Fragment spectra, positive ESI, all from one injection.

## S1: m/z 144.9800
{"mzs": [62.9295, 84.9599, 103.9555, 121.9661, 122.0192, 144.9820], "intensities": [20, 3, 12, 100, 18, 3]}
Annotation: Reads as inorganic or metal-containing ion. (p = 0.80). Eluted at 6.2 min.

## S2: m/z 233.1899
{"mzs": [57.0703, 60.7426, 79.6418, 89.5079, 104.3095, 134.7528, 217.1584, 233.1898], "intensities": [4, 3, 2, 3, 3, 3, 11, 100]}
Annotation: Likely formula C16H24O ([M+H]+, ion C16H25O+). (p = 0.91). Eluted at 6.9 min.
Peak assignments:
  57.0703 C4H9+
  217.1584 C15H21O+ loss of CH4
  233.1898 C16H25O+ (precursor)
Candidates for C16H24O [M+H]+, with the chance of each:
  1-(3,5-ditert-butylphenyl)ethanone, CC(=O)c1cc(C(C)(C)C)cc(C(C)(C)C)c1, p=10%
  2,6-ditert-butyl-4-ethenylphenol, C=Cc1cc(C(C)(C)C)c(O)c(C(C)(C)C)c1, p=10%
  something else, p=80%

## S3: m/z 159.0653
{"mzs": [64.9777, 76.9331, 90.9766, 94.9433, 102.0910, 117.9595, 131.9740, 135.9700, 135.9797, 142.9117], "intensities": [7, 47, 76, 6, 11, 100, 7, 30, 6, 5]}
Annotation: Reads as inorganic or metal-containing ion. (p = 0.80). Eluted at 6.7 min.

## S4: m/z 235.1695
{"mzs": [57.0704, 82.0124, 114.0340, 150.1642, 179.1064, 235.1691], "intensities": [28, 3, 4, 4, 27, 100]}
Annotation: Tentatively 3,5-Ditert-butyl-4-hydroxybenzaldehyde, CC(C)(C)c1cc(C=O)cc(C(C)(C)C)c1O or a related isomer (C15H22O2, [M+H]+). (p = 0.52). Eluted at 6.3 min.
Peak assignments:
  57.0704 C4H9+
  179.1064 C11H15O2+ loss of C4H8
  235.1691 C15H23O2+ (precursor)
Candidates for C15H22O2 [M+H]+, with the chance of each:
  3,5-Ditert-butyl-4-hydroxybenzaldehyde, CC(C)(C)c1cc(C=O)cc(C(C)(C)C)c1O, p=41%
  3,5-Di-tert-butylsalicylaldehyde, CC(C)(C)c1cc(C=O)c(O)c(C(C)(C)C)c1, p=8%
  something else, p=51%

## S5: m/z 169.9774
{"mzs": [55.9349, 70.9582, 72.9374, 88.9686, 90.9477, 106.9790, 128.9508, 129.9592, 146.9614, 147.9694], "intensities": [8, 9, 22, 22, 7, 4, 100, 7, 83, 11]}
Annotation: Reads as inorganic or metal-containing ion. (p = 0.80). Eluted at 6.6 min.

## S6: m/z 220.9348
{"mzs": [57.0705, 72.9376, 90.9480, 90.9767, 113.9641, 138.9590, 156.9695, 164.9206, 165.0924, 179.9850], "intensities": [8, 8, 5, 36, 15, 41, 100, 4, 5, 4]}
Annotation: Reads as inorganic or metal-containing ion. (p = 0.80). Eluted at 6.1 min.

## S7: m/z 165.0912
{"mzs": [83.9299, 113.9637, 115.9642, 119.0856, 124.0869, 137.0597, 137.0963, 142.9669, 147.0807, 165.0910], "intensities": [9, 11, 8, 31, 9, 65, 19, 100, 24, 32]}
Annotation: Likely formula C10H12O2 ([M+H]+, ion C10H13O2+). (p = 0.81). Eluted at 6.1 min.
Peak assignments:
  119.0856 C9H11+ loss of CH2O2
  137.0597 C8H9O2+ loss of C2H4
  137.0963 C9H13O+ loss of CO
  147.0807 C10H11O+ loss of H2O
  165.0910 C10H13O2+ (precursor)
Candidates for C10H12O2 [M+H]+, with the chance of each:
  Thymoquinone, CC1=CC(=O)C(C(C)C)=CC1=O, p=26%
  3-methyl-6-propan-2-ylcyclohexa-3,5-diene-1,2-dione, CC1=CC=C(C(C)C)C(=O)C1=O, p=9%
  2-methyl-6-propan-2-ylcyclohexa-2,5-diene-1,4-dione, CC1=CC(=O)C=C(C(C)C)C1=O, p=7%
  2-ethylidene-4-propan-2-ylcyclopent-4-ene-1,3-dione, CC=C1C(=O)C=C(C(C)C)C1=O, p=5%
  2,6-dimethyl-2,3-dihydro-1-benzofuran-4-ol, Cc1cc(O)c2c(c1)OC(C)C2, p=4%
  something else, p=49%

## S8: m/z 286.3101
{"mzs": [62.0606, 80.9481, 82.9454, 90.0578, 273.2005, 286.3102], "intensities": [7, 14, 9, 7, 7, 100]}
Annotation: Ion formula probably C18H40NO+. Eluted at 6.5 min.

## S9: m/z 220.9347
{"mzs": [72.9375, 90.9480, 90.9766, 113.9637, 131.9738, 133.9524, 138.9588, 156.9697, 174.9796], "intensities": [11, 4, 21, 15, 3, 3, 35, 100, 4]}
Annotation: Reads as inorganic or metal-containing ion. (p = 0.80). Eluted at 6.5 min.

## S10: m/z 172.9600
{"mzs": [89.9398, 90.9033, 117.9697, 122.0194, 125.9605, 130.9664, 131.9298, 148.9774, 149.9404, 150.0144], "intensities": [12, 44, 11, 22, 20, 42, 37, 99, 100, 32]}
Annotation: Reads as inorganic or metal-containing ion. (p = 0.80). Eluted at 5.6 min.

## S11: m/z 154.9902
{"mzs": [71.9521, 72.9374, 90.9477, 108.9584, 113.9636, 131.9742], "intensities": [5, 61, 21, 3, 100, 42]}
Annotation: Reads as inorganic or metal-containing ion. (p = 0.80). Eluted at 5.5 min.

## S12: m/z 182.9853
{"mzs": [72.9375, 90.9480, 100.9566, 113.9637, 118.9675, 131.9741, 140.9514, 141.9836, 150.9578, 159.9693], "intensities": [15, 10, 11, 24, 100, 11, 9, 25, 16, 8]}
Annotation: Reads as inorganic or metal-containing ion. (p = 0.80). Eluted at 6.6 min.

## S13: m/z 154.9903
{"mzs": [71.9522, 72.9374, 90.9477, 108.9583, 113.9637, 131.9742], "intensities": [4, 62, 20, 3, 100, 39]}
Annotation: Reads as inorganic or metal-containing ion. (p = 0.80). Eluted at 6.2 min.

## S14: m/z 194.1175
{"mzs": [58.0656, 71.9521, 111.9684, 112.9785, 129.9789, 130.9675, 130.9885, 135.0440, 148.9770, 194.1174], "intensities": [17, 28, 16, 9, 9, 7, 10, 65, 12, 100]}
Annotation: Likely formula C11H16NO2 ([M]+, ion C11H16NO2+). Eluted at 6.5 min.

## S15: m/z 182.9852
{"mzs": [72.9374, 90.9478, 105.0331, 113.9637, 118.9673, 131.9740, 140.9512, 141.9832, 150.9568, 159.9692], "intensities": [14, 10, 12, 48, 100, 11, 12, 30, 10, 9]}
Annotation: Reads as inorganic or metal-containing ion. (p = 0.80). Eluted at 5.8 min.

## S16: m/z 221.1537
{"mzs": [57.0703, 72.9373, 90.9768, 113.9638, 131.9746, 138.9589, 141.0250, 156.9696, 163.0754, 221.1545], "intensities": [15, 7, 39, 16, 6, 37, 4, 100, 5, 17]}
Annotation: Ion formula probably C14H21O2+. This spectrum alone may not be enough to confirm it. Much of the strong signal is not assigned to this ion. Eluted at 6.1 min.

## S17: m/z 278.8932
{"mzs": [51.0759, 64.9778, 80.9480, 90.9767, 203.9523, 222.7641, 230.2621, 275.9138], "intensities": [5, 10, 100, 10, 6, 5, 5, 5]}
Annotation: Reads as inorganic or metal-containing ion. (p = 0.80). Eluted at 5.4 min.

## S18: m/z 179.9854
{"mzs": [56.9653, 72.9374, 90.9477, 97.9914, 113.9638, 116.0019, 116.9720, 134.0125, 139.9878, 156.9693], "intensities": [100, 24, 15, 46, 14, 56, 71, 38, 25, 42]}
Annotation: Reads as inorganic or metal-containing ion. (p = 0.80). Eluted at 6.1 min.

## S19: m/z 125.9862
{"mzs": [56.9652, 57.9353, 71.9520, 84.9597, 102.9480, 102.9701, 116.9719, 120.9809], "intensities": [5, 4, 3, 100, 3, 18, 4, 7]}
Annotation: Reads as inorganic or metal-containing ion. (p = 0.80). Eluted at 6.9 min.

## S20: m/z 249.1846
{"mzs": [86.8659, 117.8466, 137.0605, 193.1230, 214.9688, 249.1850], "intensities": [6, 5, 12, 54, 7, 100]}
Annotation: Likely formula C16H24O2 ([M+H]+, ion C16H25O2+). (p = 0.81). Eluted at 6.3 min.
Peak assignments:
  137.0605 C8H9O2+
  193.1230 C12H17O2+ loss of C4H8
  249.1850 C16H25O2+ (precursor)
Candidates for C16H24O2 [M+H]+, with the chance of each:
  3',5'-Bis(tert-butyl)-4'-hydroxyacetophenone, CC(=O)c1cc(C(C)(C)C)c(O)c(C(C)(C)C)c1, p=8%
  5-tert-butyl-2,2,7-trimethyl-3,4-dihydrochromen-6-ol, Cc1cc2c(c(C(C)(C)C)c1O)CCC(C)(C)O2, p=5%
  something else, p=87%

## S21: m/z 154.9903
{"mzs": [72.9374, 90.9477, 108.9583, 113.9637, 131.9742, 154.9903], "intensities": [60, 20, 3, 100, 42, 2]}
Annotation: Reads as inorganic or metal-containing ion. (p = 0.80). Eluted at 7.0 min.

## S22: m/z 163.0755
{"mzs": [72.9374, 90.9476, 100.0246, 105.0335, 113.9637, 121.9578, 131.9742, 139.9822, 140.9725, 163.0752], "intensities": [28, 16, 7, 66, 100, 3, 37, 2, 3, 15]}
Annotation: The ion is C10H11O2+. Much of the strong signal is not assigned to this ion. Eluted at 6.6 min.

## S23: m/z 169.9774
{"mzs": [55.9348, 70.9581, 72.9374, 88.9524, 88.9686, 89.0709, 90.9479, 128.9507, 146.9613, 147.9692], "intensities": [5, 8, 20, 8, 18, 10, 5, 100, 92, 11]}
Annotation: Reads as inorganic or metal-containing ion. (p = 0.80). Eluted at 6.2 min.

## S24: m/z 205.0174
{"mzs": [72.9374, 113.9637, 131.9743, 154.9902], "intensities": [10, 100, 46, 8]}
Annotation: Reads as inorganic or metal-containing ion. (p = 0.80). Eluted at 6.1 min.

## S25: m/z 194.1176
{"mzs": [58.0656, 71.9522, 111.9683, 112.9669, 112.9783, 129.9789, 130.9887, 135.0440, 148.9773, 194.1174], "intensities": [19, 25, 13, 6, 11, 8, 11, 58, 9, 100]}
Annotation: Likely formula C11H16NO2 ([M]+, ion C11H16NO2+). Eluted at 6.2 min.

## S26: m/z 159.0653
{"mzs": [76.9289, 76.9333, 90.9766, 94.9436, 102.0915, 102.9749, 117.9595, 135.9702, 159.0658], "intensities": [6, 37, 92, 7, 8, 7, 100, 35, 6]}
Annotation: Reads as inorganic or metal-containing ion. (p = 0.80). Eluted at 6.3 min.

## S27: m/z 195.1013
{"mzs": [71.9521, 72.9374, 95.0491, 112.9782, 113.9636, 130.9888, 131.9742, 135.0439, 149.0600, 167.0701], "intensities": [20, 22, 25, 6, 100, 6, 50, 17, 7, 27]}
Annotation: Likely formula C11H14O3 ([M+H]+, ion C11H15O3+). Much of the strong signal is not assigned to this ion. Eluted at 5.5 min.

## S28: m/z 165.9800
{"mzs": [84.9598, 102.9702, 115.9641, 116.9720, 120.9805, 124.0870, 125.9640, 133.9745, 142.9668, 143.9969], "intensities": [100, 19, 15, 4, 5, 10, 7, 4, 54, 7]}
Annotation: Reads as inorganic or metal-containing ion. (p = 0.80). Eluted at 6.9 min.

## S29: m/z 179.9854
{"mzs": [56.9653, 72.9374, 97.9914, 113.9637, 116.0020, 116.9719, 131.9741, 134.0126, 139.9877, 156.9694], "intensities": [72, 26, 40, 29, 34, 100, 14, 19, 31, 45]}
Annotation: Reads as inorganic or metal-containing ion. (p = 0.80). Eluted at 6.7 min.

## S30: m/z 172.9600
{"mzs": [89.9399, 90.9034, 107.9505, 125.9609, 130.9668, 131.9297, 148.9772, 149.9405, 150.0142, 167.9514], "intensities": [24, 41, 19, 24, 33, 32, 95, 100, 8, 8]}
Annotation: Reads as inorganic or metal-containing ion. (p = 0.80). Eluted at 6.6 min.

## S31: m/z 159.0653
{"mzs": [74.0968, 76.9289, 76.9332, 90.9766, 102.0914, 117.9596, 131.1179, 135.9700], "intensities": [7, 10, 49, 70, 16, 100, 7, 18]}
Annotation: Reads as inorganic or metal-containing ion. (p = 0.80). Eluted at 5.7 min.

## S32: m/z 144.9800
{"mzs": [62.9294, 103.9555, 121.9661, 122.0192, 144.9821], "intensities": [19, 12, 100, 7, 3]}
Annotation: Reads as inorganic or metal-containing ion. (p = 0.80). Eluted at 6.7 min.

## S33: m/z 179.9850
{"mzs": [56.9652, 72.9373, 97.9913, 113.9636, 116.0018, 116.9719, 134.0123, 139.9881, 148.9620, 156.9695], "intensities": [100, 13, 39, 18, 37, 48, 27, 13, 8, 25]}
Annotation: Reads as inorganic or metal-containing ion. (p = 0.80). Eluted at 5.5 min.

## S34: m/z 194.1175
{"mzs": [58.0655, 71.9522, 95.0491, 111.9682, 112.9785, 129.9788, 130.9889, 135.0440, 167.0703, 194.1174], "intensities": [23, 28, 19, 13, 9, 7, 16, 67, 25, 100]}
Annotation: Likely formula C11H16NO2 ([M]+, ion C11H16NO2+). (p = 0.79). Eluted at 5.5 min.
Peak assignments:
  58.0655 C3H8N+
  95.0491 C6H7O+ loss of C5H9NO
  135.0440 C8H7O2+ loss of C3H9N
  194.1174 C11H16NO2+ (precursor)
Candidates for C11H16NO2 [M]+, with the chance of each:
  (4-carboxyphenyl)methyl-trimethylazanium, C[N+](C)(C)Cc1ccc(C(=O)O)cc1, p=48%
  (3-carboxyphenyl)methyl-trimethylazanium, C[N+](C)(C)Cc1cccc(C(=O)O)c1, p=3%
  something else, p=49%

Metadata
Instrument: Q Exactive
Run type: blank
Method: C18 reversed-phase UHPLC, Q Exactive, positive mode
Dataset: SEED - Rat Cecum
